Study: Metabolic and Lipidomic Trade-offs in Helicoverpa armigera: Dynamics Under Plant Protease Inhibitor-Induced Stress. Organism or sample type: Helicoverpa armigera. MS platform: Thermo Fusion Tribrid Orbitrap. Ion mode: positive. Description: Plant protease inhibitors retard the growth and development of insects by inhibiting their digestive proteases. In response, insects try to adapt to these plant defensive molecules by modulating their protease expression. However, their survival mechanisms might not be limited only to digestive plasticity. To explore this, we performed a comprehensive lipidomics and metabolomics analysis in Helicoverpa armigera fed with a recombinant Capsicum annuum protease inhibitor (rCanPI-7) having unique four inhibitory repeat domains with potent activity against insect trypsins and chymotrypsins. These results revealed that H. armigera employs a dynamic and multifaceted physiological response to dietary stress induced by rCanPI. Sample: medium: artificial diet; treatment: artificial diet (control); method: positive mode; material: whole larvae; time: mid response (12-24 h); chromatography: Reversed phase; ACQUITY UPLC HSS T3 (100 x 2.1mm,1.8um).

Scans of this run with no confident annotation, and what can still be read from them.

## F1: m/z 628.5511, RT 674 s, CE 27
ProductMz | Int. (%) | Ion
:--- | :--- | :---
313.2714 | 100 | C19H37O3+
337.2712 | 24 | C21H37O3+
593.5105 | 19 | C37H69O5+ (loss of H2O + NH3)
355.2816 | 18 | C21H39O4+
575.4992 | 15 | C37H67O4+ (loss of 2 H2O + NH3)
95.0851 | 10 | C7H11+
109.1005 | 8 | C8H13+
263.2348 | 8 | C18H31O+
245.2245 | 7 | C18H29+
133.0849 | 7 | 
89.0591 | 6 | 
229.1419 | 6 | C12H21O4+
97.1004 | 5 | C7H13+
83.0848 | 5 | C6H11+
213.1471 | 5 | C12H21O3+
451.3752 | 4 | 
81.0692 | 4 | C6H9+
281.2455 | 4 | C18H33O2+
123.1159 | 4 | C9H15+
467.3708 | 4 | 
313.2925 | 3 | 
85.1005 | 3 | 
121.1004 | 3 | 
257.2461 | 3 | 
125.1318 | 3 | 
239.2353 | 2 | 
137.1314 | 2 | 
161.1319 | 2 | 
Assignment: Likely formula C37H70O6 ([M+NH4]+, ion C37H74NO6+).

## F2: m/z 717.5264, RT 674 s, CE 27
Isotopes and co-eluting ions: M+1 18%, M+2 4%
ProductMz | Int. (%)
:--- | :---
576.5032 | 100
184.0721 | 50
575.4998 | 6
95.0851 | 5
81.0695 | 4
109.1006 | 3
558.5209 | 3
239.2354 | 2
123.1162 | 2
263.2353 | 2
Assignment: Composition C39H75NO8P+; not identified further. Likely class: Glycerophospholipids. The selected precursor is its M+1 isotope peak.

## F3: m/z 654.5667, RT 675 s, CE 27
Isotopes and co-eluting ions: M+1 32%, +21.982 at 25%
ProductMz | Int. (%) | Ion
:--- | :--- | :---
339.2870 | 100 | C21H39O3+
337.2712 | 22 | C21H37O3+
355.2819 | 20 | C21H39O4+
619.5253 | 19 | C39H71O5+ (loss of H2O + NH3)
601.5151 | 16 | C39H69O4+ (loss of 2 H2O + NH3)
95.0851 | 10 | C7H11+
263.2349 | 10 | C18H31O+
245.2246 | 9 | C18H29+
109.1006 | 8 | C8H13+
97.1007 | 7 | C7H13+
81.0695 | 7 | C6H9+
493.3860 | 6 | 
477.3909 | 6 | 
213.1473 | 5 | C12H21O3+
341.3028 | 5 | C21H41O3+
135.1160 | 5 | C10H15+
83.0852 | 5 | C6H11+
121.1006 | 4 | C9H13+
123.1162 | 4 | C9H15+
265.2504 | 4 | C18H33O+
229.1419 | 4 | C12H21O4+
111.1163 | 4 | 
149.1315 | 4 | 
147.1157 | 3 | 
281.2455 | 3 | 
161.1312 | 3 | 
299.2562 | 3 | 
247.2402 | 3 | 
Assignment: Ion formula probably C39H76NO6+.

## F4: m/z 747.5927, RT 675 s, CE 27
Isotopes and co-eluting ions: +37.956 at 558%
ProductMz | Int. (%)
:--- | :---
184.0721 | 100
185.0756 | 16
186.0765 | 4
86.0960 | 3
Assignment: Probably SM 36:2;O3, C41H81N2O7P, as [M+H]+. The selected precursor is its M+2 isotope peak.

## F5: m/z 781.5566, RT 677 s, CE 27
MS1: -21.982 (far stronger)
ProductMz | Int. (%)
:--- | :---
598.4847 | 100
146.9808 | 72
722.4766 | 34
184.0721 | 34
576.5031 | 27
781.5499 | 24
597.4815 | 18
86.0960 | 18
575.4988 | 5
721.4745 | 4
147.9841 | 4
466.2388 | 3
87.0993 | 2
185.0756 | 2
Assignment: Probably PC 34:2, C42H80NO8P, as [M+Na]+. The selected precursor is its M+1 isotope peak.

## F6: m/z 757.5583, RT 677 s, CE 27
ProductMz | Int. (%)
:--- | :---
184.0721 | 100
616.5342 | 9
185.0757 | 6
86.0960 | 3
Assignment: Composition C42H79NO8P+; not identified further. The selected precursor is its M+1 isotope peak.

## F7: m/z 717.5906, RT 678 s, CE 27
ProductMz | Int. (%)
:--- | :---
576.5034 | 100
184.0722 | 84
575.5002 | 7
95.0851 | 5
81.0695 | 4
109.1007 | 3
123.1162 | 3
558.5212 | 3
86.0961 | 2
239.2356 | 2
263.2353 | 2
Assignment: Composition C40H82N2O6P+; not identified further. The spectrum may be mixed.

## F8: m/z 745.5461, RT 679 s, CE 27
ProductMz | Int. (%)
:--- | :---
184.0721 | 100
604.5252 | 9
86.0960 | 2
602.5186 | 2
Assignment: Formula candidates: C40H78N2O8P+, score 0.09. The spectrum may be mixed.

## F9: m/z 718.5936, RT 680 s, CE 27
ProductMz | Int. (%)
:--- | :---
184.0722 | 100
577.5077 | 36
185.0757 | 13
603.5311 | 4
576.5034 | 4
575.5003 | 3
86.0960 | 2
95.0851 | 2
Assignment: [M+H]+ of SM 35:1;O2, C40H81N2O6P. The selected precursor is its M+1 isotope peak. The spectrum may be mixed.

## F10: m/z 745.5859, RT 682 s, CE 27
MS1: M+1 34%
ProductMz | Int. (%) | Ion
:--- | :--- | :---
184.0722 | 100 | C5H15NO4P+
604.5253 | 10 | C38H70NO4+
86.0960 | 3 | 
602.5186 | 2 | 
208.2046 | 2 | 
Assignment: Likely formula C41H81N2O7P ([M+H]+, ion C41H82N2O7P+).

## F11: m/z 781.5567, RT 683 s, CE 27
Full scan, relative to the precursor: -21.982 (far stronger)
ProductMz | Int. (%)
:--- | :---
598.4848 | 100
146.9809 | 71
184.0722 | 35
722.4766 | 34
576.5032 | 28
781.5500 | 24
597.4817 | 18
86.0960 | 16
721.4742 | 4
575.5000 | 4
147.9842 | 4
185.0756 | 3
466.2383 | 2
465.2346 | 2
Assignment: Probably PC 34:2, C42H80NO8P, as [M+Na]+. The selected precursor is its M+1 isotope peak.

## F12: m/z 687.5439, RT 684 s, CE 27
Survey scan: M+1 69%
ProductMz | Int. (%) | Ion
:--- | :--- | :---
206.1889 | 100 | C14H24N+
528.5104 | 84 | C36H66NO+
234.2200 | 21 | C16H28N+
546.5206 | 10 | C36H68NO2+
364.3547 | 7 | C24H46NO+
189.1627 | 3 | 
105.0694 | 2 | 
Assignment: Probably PE-Cer 36:2;O2, C38H75N2O6P, as [M+H]+.

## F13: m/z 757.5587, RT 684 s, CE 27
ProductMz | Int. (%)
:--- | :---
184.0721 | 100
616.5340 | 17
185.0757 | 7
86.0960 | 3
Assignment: Composition C42H79NO8P+; not identified further. The selected precursor is its M+1 isotope peak.

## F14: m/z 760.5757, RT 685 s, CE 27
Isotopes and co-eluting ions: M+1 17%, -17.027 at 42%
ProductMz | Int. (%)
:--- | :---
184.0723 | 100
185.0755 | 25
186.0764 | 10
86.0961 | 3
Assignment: [M+H]+ of PC 34:2, C42H80NO8P. The selected precursor is its M+2 isotope peak.

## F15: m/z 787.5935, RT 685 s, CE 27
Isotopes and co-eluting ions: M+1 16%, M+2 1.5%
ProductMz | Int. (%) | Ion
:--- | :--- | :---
184.0723 | 100 | C5H15NO4P+
185.0756 | 34 | 
186.0764 | 24 | 
86.0960 | 4 | 
187.0799 | 3 | 
787.5892 | 2 | C43H84N2O8P+ (precursor)
124.9992 | 2 | 
Assignment: Tentatively the lipid PC 33:1 (C41H80NO8P, [M+CH3CN+H]+). Another ion of the same compound would help confirm this.

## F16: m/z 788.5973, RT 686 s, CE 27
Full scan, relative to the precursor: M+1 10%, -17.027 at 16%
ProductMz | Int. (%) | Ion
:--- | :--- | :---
184.0721 | 100 | 
185.0756 | 42 | 
186.0764 | 42 | C8H12NO4+
603.5307 | 27 | 
187.0798 | 10 | 
86.0960 | 5 | C5H12N+
788.5922 | 3 | C42H83N3O8P+ (precursor)
197.0795 | 2 | 
124.9990 | 2 | 
Assignment: Ion formula probably C42H83N3O8P+. Another ion of the same compound would help confirm this.

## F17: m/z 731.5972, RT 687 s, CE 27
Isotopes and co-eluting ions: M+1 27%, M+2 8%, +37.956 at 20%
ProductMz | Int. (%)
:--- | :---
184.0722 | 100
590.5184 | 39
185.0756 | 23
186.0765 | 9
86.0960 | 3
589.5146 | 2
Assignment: Tentatively the lipid SM 36:2;O2 (C41H81N2O6P, [M+H]+). The selected precursor is its M+2 isotope peak.

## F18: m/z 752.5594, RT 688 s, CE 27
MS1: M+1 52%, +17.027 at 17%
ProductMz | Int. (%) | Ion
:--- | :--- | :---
337.2713 | 100 | C21H37O3+
569.5059 | 30 | 
416.2896 | 28 | C22H43NO4P+
335.2557 | 25 | C21H35O3+
693.4982 | 20 | 
611.5397 | 20 | C41H71O3+
95.0851 | 10 | C7H11+
85.1007 | 8 | C6H13+
418.3054 | 8 | C22H45NO4P+
109.1006 | 7 | C8H13+
81.0695 | 7 | C6H9+
121.1005 | 6 | C9H13+
164.0074 | 6 | 
318.3134 | 5 | C22H40N+
107.0850 | 4 | C8H11+
568.5032 | 4 | 
93.0694 | 4 | 
83.0851 | 4 | 
86.0959 | 3 | 
119.0849 | 3 | 
123.1161 | 3 | 
97.1007 | 3 | 
133.1005 | 3 | 
146.9809 | 3 | 
147.1161 | 3 | 
135.1160 | 3 | 
589.5157 | 3 | 
339.2868 | 3 | 
Assignment: Tentatively the lipid PE O-38:5 (C43H78NO7P, [M+H]+).

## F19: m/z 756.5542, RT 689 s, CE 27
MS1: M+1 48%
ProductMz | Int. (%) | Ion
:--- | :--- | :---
184.0721 | 100 | C5H15NO4P+
615.5305 | 47 | C40H71O4+
86.0960 | 3 | 
95.0851 | 3 | 
Assignment: Composition C42H79NO8P+; not identified further. This scan alone may not settle the call.
